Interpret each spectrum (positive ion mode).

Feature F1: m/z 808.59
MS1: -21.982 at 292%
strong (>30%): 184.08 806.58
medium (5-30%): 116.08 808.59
The ion is C44H84NNaO8P+. Another ion of the same compound would help confirm this. RT = 550 s Energy setting: 20.

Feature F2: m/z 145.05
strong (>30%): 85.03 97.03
Ion formula probably C6H9O4+. A better scan would help confirm this. RT = 587 s Energy setting: 20.

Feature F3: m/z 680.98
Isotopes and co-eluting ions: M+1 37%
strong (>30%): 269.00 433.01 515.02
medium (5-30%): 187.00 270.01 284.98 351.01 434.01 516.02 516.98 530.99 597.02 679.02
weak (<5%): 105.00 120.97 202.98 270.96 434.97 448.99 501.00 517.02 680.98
Reads as salt cluster ion (C13H22O18PNa8+). A better scan would help confirm this. RT = 1079 s Energy setting: 20.

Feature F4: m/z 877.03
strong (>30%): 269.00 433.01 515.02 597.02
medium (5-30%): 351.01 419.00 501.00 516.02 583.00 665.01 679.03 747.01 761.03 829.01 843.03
Likely multiply charged ion. Another ion of the same compound would help confirm this. RT = 1051 s Energy setting: 20.

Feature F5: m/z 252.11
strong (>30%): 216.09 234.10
The ion is C9H18NO7+. A better scan would help confirm this. RT = 656 s Energy setting: 20.

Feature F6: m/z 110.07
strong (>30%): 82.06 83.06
Ion formula probably C5H8N3+. Possibly formed in the source. RT = 687 s Energy setting: 20.

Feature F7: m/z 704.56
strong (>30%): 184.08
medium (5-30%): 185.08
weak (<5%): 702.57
The ion is C39H79NO7P+. A better scan would help confirm this. RT = 507 s Energy setting: 20.

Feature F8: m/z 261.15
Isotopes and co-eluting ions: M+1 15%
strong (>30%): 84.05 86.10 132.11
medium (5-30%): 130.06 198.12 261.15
Ion formula probably C16H21O3+. This spectrum alone may not be enough to confirm it. RT = 513 s Energy setting: 20.

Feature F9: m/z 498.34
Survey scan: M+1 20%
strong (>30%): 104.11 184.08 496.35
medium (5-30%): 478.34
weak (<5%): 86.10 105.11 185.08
Ion formula probably C24H51NO7P+. The selected precursor is its M+2 isotope peak. RT = 528 s Energy setting: 20.

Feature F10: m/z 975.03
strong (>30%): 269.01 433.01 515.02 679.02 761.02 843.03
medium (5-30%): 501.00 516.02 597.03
Reads as salt cluster ion (C22H35O25Na12+). A better scan would help confirm this. The spectrum may be mixed. RT = 1055 s Energy setting: 20.

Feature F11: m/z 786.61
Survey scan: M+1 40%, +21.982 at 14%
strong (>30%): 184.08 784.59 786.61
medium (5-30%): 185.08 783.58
The ion is C44H85NO8P+. A better scan would help confirm this. RT = 560 s Energy setting: 20.

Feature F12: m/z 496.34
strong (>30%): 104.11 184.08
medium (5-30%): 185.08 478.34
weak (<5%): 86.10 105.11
Ion formula probably C24H51NO7P+. A better scan would help confirm this. RT = 463 s Energy setting: 20.

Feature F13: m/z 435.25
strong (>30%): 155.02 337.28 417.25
Ion formula probably C21H40O7P+. A better scan would help confirm this. RT = 463 s Energy setting: 20.

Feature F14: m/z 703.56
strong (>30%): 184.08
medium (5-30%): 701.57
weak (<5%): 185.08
Ion formula probably C39H78N2O6P+. The selected precursor is its M+2 isotope peak. RT = 509 s Energy setting: 20.

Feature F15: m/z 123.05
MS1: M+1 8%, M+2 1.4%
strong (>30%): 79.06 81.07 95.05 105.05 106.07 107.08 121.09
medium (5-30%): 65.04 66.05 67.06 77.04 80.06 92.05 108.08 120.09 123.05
Ion formula probably C4H11O2S+. This spectrum alone may not be enough to confirm it. RT = 573 s Energy setting: 20.

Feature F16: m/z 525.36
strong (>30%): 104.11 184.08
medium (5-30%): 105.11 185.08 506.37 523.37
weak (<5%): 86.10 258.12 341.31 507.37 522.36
Ion formula probably C25H54N2O7P+. A better scan would help confirm this. RT = 469 s Energy setting: 20.

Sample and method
Sample origin: Homo sapiens
Mass spectrometer: Bruker Impact II QqTOF
Material: serum
Method: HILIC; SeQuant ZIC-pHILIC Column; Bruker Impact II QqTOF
Clinical group: compensated NAFLD-related cirrhosis
This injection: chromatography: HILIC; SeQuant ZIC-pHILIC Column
Study: Cirrhosis-related metabolomics study
